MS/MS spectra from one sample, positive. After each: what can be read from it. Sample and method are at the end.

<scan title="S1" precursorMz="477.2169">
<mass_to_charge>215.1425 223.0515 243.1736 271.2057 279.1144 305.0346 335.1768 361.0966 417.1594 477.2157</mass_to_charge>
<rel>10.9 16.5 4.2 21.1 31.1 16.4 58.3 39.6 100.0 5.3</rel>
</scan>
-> Formula candidates: C31H29N2O3+ (92% of fragment height). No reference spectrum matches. Eluted at 275 s.

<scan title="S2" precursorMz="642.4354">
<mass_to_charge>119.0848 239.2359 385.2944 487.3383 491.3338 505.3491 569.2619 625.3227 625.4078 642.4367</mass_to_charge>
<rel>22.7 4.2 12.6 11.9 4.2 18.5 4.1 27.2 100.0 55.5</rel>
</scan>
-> Mass differences fit NH3 to 625.4078. Small ions: 119.0848 C9H11+. Formula: undetermined. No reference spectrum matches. Eluted at 275 s.

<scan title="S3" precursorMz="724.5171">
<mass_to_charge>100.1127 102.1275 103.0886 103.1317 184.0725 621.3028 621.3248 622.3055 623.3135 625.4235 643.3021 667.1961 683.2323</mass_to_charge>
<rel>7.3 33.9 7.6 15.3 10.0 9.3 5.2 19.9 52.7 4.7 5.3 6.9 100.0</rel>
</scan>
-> Small ions: 102.1275 C6H16N+, 100.1127 C6H14N+. Formula: undetermined. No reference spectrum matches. Eluted at 276 s.

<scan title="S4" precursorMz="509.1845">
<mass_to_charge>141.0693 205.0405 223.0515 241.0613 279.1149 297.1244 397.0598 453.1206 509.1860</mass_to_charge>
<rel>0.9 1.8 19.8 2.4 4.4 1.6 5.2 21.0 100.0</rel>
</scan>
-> Reads as metal adduct ion. Eluted at 282 s.

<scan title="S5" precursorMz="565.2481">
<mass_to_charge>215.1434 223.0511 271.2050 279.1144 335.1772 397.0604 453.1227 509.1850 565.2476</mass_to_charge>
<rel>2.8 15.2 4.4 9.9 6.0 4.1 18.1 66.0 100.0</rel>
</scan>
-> Mass differences fit C4H8 to 509.1850. Peaks explained: 509.1850 C25H35O7P2+, 453.1227 C21H27O7P2+. Tentative composition C29H43O7P2+. Eluted at 282 s.

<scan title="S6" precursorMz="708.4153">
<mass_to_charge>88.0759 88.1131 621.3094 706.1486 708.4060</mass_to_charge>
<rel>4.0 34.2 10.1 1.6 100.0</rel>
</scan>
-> Small ions: 88.1131 C5H14N+, 88.0759 C4H10NO+. Formula: undetermined. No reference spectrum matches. Eluted at 283 s.

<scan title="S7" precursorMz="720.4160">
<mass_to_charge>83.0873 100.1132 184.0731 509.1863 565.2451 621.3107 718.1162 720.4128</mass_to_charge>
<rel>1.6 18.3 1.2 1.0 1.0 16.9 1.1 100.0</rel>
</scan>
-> Small ions: 100.1132 C6H14N+. Formula candidates: C35H62NO14+ (72% of fragment height). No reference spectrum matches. Eluted at 283 s.

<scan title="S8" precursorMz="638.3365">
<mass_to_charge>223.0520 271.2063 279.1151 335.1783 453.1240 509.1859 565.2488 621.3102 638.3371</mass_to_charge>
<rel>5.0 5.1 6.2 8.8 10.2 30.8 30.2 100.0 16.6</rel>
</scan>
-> Mass differences fit NH3 to 621.3102. Tentative composition C33H54NO7P2+. Eluted at 285 s.
Chance of each structure for C33H50O7P2 [M+NH4]+: CC(C)(C)c1ccc(OP2OCC3(CO2)COP(=O)(Oc2ccc(C(C)(C)C)cc2C(C)(C)C)OC3)c(C(C)(C)C)c1: 0.39 | not listed: 0.61

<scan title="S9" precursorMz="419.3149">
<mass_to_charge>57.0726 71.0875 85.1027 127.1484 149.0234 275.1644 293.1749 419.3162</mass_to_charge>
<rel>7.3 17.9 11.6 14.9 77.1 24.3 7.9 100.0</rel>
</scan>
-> [M+H]+ of C26H42O4; probably Diisononyl phthalate, CC(C)CCCCCCOC(=O)c1ccccc1C(=O)OCCCCCCC(C)C or a near isomer. Eluted at 288 s.
Chance of each structure for C26H42O4 [M+H]+: Diisononyl phthalate, CC(C)CCCCCCOC(=O)c1ccccc1C(=O)OCCCCCCC(C)C: 0.76 | Bis(3,5,5-trimethylhexyl) phthalate, CC(CCOC(=O)c1ccccc1C(=O)OCCC(C)CC(C)(C)C)CC(C)(C)C: 0.08 | not listed: 0.16

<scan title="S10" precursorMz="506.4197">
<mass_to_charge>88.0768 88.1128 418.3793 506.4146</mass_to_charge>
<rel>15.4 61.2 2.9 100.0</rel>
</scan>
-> Small ions: 88.1128 C5H14N+, 88.0768 C4H10NO+. Formula candidates: C31H56NO4+ (60% of fragment height). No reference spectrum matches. Eluted at 291 s.

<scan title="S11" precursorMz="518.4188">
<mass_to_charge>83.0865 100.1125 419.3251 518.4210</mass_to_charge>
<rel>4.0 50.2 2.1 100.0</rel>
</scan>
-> Small ions: 100.1125 C6H14N+, 83.0865 C6H11+. Formula candidates: C32H56NO4+ (58% of fragment height). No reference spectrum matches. Eluted at 292 s.

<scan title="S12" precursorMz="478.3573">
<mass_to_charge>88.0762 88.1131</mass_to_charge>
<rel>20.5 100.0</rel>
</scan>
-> Small ions: 88.1131 C5H14N+, 88.0762 C4H10NO+. Formula: undetermined. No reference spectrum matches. Eluted at 293 s.

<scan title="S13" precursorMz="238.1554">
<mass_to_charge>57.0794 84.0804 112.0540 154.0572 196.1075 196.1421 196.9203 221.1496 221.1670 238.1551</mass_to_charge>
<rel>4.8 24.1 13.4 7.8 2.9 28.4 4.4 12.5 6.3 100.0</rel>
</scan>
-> Mass differences fit C3H6 to 196.1075. Tentative composition C12H20N3O2+. A better scan would help confirm this. Eluted at 295 s.

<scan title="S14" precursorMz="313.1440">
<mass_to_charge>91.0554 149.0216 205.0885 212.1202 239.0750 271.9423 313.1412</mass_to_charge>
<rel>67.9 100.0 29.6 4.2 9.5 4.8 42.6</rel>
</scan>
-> The ion is C19H21O4+. A better scan would help confirm this. Much of the strong signal is not assigned to this ion. Eluted at 295 s.

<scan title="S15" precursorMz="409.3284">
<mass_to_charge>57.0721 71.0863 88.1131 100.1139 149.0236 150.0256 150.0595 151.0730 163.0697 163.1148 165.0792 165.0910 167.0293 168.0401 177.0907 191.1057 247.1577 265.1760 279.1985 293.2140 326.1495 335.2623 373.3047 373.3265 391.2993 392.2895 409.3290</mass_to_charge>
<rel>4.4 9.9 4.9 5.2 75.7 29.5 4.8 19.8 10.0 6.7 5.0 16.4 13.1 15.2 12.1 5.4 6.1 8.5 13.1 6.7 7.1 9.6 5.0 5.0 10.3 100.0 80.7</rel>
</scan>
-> Small ions: 168.0401 C6H6N3O3+, 71.0863 C5H11+. Formula: undetermined. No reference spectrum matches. Eluted at 295 s.

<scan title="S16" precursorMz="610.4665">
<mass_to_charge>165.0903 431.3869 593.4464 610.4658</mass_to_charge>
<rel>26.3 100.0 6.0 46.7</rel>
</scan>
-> [M+NH4]+ of C35H60O7; a weak lead is Cc1c(C)c2c(c(C)c1OC1OC(CO)C(O)C(O)C1O)CCC(C)(CCCC(C)CCCC(C)CCCC(C)C)O2 or something close to it. Class: Prenol lipids. Eluted at 295 s.
Chance of each structure for C35H60O7 [M+NH4]+: Cc1c(C)c2c(c(C)c1OC1OC(CO)C(O)C(O)C1O)CCC(C)(CCCC(C)CCCC(C)CCCC(C)C)O2: 0.68 | Cc1c(C)c2c(c(C)c1OC1OC(C(O)CO)C(O)C1O)CCC(C)(CCCC(C)CCCC(C)CCCC(C)C)O2: 0.05 | not listed: 0.27

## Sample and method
Run type: pooled QC
Method: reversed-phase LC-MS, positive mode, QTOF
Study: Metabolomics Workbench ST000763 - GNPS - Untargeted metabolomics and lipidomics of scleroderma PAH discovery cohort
